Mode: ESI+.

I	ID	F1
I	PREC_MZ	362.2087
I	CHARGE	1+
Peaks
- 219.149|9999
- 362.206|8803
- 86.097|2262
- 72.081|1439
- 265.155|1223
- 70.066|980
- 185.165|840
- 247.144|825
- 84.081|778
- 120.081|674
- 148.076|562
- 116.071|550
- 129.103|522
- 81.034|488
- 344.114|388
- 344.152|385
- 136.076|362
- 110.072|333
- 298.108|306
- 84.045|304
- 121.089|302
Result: Small ions: 129.103 C6H13N2O+, 120.081 C8H10N+, 116.071 C5H10NO2+, 86.097 C5H12N+, 84.081 C5H10N+, 72.081 C4H10N+. RT 2.3 min.

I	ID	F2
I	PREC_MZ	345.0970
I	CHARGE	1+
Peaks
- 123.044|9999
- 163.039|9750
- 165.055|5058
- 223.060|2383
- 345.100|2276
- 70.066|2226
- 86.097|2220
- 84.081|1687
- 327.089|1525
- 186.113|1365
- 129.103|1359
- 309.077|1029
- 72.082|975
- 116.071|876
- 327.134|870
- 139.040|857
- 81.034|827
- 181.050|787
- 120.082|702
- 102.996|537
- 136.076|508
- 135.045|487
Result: Mass differences fit H2O to 327.089, 2 H2O to 309.077. Small ions: 139.040 C7H7O3+, 136.076 C8H10NO+, 129.103 C6H13N2O+, 123.044 C7H7O2+, 120.082 C8H10N+, 116.071 C5H10NO2+, 86.097 C5H12N+, 84.081 C5H10N+, 81.034 C5H5O+, 70.066 C4H8N+. RT 2.3 min.

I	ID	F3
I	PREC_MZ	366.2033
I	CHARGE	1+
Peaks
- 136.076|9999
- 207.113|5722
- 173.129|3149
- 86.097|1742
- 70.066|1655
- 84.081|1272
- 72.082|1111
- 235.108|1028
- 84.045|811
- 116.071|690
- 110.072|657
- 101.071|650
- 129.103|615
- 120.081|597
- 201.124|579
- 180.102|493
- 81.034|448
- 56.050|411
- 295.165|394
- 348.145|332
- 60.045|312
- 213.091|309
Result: Tentatively Ala-Tyr-Ile, CCC(C)C(NC(=O)C(Cc1ccc(O)cc1)NC(=O)C(C)N)C(=O)O or a related isomer (C18H27N3O5, [M+H]+). RT 2.3 min.
Peak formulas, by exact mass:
- m/z 56.050 C3H6N+
- m/z 70.066 C4H8N+
- m/z 72.082 C4H10N+
- m/z 81.034 C5H5O+
- m/z 84.045 C4H6NO+
- m/z 84.081 C5H10N+
- m/z 86.097 C5H12N+
- m/z 101.071 C4H9N2O+
- m/z 110.072 C5H8N3+
- m/z 116.071 C5H10NO2+
- m/z 120.081 C8H10N+
- m/z 129.103 C6H13N2O+
- m/z 136.076 C8H10NO+
- m/z 173.129 C8H17N2O2+
- m/z 180.102 C10H14NO2+
- m/z 201.124 C9H17N2O3+
- m/z 207.113 C11H15N2O2+
- m/z 235.108 C12H15N2O3+

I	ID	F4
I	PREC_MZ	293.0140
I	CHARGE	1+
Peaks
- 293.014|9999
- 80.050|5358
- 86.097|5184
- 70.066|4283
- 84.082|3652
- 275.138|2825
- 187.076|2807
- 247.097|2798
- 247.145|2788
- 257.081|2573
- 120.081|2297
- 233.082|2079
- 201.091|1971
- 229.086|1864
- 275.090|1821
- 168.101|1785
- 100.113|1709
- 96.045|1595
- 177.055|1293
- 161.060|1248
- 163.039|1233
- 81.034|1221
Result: Composition C9H10N4NaO2S2+; not identified further. Another ion of the same compound would help confirm this. RT 2.3 min.

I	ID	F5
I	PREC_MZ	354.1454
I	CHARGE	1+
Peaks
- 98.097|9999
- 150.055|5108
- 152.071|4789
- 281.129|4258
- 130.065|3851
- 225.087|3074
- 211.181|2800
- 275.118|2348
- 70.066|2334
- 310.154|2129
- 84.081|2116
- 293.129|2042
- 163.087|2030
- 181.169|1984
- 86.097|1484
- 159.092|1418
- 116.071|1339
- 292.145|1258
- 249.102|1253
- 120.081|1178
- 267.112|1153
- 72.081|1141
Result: Best ion formula, uncertain: C19H20N3O4+. RT 2.4 min.
Peak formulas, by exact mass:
- m/z 70.066 C4H8N+
- m/z 72.081 C4H10N+
- m/z 84.081 C5H10N+
- m/z 86.097 C5H12N+
- m/z 98.097 C6H12N+
- m/z 116.071 C5H10NO2+
- m/z 120.081 C8H10N+
- m/z 130.065 C9H8N+
- m/z 150.055 C8H8NO2+
- m/z 152.071 C8H10NO2+
- m/z 159.092 C10H11N2+
- m/z 163.087 C9H11N2O+
- m/z 225.087 C10H13N2O4+
- m/z 249.102 C16H13N2O+
- m/z 267.112 C16H15N2O2+
- m/z 275.118 C18H15N2O+
- m/z 281.129 C17H17N2O2+
- m/z 292.145 C18H18N3O+
- m/z 293.129 C18H17N2O2+
Candidates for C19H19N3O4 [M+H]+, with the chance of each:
- 44% Cc1ncc(CO)c(C2NC(C(=O)O)Cc3c2[nH]c2ccccc32)c1O
- 56% other

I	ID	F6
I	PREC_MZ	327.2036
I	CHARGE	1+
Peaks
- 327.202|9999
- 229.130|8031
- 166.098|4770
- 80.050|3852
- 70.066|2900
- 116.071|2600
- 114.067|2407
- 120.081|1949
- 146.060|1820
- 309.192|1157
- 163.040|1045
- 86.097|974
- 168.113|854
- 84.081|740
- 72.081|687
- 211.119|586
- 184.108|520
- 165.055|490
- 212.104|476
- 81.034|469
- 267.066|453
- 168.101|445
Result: Likely formula C15H26N4O4 ([M+H]+, ion C15H27N4O4+). Class: Carboxylic acids and derivatives. RT 2.4 min.
Peak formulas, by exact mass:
- m/z 70.066 C4H8N+
- m/z 72.081 C4H10N+
- m/z 80.050 C5H6N+
- m/z 81.034 C5H5O+
- m/z 84.081 C5H10N+
- m/z 86.097 C5H12N+
- m/z 114.067 C4H8N3O+
- m/z 116.071 C5H10NO2+
- m/z 120.081 C8H10N+
- m/z 146.060 C9H8NO+
- m/z 163.040 C9H7O3+
- m/z 165.055 C9H9O3+
- m/z 166.098 C8H12N3O+
- m/z 168.113 C8H14N3O+
- m/z 184.108 C8H14N3O2+
- m/z 211.119 C9H15N4O2+
- m/z 212.104 C9H14N3O3+
- m/z 229.130 C9H17N4O3+
- m/z 309.192 C15H25N4O3+
- m/z 327.202 C15H27N4O4+ precursor

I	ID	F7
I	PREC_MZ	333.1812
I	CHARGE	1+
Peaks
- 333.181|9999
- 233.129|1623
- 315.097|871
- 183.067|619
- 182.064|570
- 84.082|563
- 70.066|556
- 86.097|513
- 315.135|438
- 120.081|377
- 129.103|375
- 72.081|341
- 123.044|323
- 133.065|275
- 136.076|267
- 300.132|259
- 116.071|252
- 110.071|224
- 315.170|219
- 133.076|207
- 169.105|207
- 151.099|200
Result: Best ion formula, uncertain: C18H25N2O4+. RT 2.4 min.
Peak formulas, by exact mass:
- m/z 70.066 C4H8N+
- m/z 72.081 C4H10N+
- m/z 84.082 C5H10N+
- m/z 86.097 C5H12N+
- m/z 116.071 C5H10NO2+
- m/z 120.081 C8H10N+
- m/z 123.044 C7H7O2+
- m/z 129.103 C6H13N2O+
- m/z 133.065 C9H9O+
- m/z 133.076 C8H9N2+
- m/z 136.076 C8H10NO+
- m/z 151.099 C9H13NO+•
- m/z 233.129 C13H17N2O2+
- m/z 315.170 C18H23N2O3+
- m/z 333.181 C18H25N2O4+ precursor

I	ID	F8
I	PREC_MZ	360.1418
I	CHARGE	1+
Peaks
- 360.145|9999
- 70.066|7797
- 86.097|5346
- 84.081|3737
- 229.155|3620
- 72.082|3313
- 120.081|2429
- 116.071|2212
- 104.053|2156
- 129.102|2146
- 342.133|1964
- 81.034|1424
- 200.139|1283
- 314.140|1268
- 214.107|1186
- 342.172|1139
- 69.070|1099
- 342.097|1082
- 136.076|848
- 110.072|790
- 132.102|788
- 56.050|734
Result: Mass differences fit H2O to 342.133. Small ions: 132.102 C6H14NO2+, 129.102 C6H13N2O+, 120.081 C8H10N+, 116.071 C5H10NO2+, 86.097 C5H12N+, 84.081 C5H10N+, 81.034 C5H5O+, 70.066 C4H8N+, 69.070 C5H9+. Formula candidates: C15H18N7O4+ (70% of fragment height). RT 2.4 min.

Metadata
Organism: Homo sapiens
Mass spectrometer: Q Exactive
Run details: material: feces; clinical group: rheumatoid arthritis; extract: methanol-water (1:1); time: visit T1; treatment: anti-inflammatory diet; method: C18 reverse phase, ESI positive, Q Exactive
Title: Pilot Anti-inflammatory Diet in Rheumatoid Arthritis Patients with Active Disease
Tags: rheumatoid arthritis, diet
Accession: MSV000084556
